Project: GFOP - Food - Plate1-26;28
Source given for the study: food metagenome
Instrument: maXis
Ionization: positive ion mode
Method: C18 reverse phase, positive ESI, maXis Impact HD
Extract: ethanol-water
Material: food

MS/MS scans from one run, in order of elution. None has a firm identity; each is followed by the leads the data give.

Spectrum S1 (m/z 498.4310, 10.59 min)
peaks = [(232.134, 13, "C14H18NO2+"), (233.141, 4, "C14H19NO2+•"), (495.538, 5), (496.530, 1), (496.575, 1), (498.431, 100, "C33H56NO2+ (precursor)")]
Interpretation: Tentative composition C33H56NO2+. Likely class: Prenol lipids.

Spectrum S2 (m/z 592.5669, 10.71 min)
peaks = [(135.118, 2), (308.297, 44, "C20H38NO+"), (309.299, 14), (310.311, 100, "C20H40NO+"), (311.313, 21), (312.312, 5), (313.327, 2), (326.305, 13, "C20H40NO2+"), (327.313, 4), (328.321, 37, "C20H42NO2+"), (329.323, 8), (365.102, 8), (589.426, 3), (590.059, 4), (590.395, 3)]
Interpretation: Tentatively 2-(octadecanoylamino)ethyl (Z)-octadec-9-enoate, CCCCCCCCC=CCCCCCCCC(=O)OCCNC(=O)CCCCCCCCCCCCCCCCC or a related isomer (C38H73NO3, [M+H]+). Likely class: Fatty Acyls.
Ranked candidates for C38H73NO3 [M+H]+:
55% 2-(octadecanoylamino)ethyl (Z)-octadec-9-enoate, CCCCCCCCC=CCCCCCCCC(=O)OCCNC(=O)CCCCCCCCCCCCCCCCC
8% N-(2-hydroxyethyl)-N-[(Z)-octadec-9-enoyl]octadecanamide, CCCCCCCCC=CCCCCCCCC(=O)N(CCO)C(=O)CCCCCCCCCCCCCCCCC
37% other

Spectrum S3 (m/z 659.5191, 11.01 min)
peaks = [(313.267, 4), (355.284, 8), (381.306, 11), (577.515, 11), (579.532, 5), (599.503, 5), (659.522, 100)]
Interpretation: Tentative composition C39H72NaO6+. A better scan would help confirm this.

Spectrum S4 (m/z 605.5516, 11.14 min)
peaks = [(67.056, 2), (79.055, 1, "C6H7+"), (81.072, 4), (83.087, 3), (85.102, 2, "C6H13+"), (93.071, 2, "C7H9+"), (95.088, 7), (97.103, 5), (107.085, 2, "C8H11+"), (109.103, 9, "C8H13+"), (110.101, 1), (111.118, 4), (121.102, 7, "C9H13+"), (123.119, 7), (125.133, 2, "C9H17+"), (135.117, 6, "C10H15+"), (136.122, 2), (137.132, 2, "C10H17+"), (141.165, 1, "C10H21+"), (149.133, 5, "C11H17+"), (151.147, 2), (153.127, 2, "C10H17O+"), (163.143, 1), (165.163, 2), (167.141, 1), (179.180, 1, "C13H23+"), (212.143, 1), (247.242, 5, "C18H31+"), (248.245, 1), (249.259, 1, "C18H33+"), (265.252, 12, "C18H33O+"), (266.258, 3), (267.267, 7), (268.276, 1), (310.307, 1), (605.551, 100, "C39H73O4+ (precursor)")]
Interpretation: Likely formula C39H74O5 ([M+H-H2O]+, ion C39H73O4+). Likely class: Glycerolipids. A better scan would help confirm this.

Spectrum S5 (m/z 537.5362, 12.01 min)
peaks = [(203.051, 3), (281.297, 17, "C18H37N2+"), (282.280, 100, "C18H36NO+"), (283.284, 22), (299.307, 22, "C18H39N2O+"), (300.310, 4), (537.539, 3, "C34H69N2O2+ (precursor)")]
Interpretation: Tentatively N-[2-(hexadecanoylamino)ethyl]hexadecanamide, CCCCCCCCCCCCCCCC(=O)NCCNC(=O)CCCCCCCCCCCCCCC or a related isomer (C34H68N2O2, [M+H]+). Likely class: Fatty Acyls.
Ranked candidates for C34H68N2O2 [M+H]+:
68% N-[2-(hexadecanoylamino)ethyl]hexadecanamide, CCCCCCCCCCCCCCCC(=O)NCCNC(=O)CCCCCCCCCCCCCCC
32% other
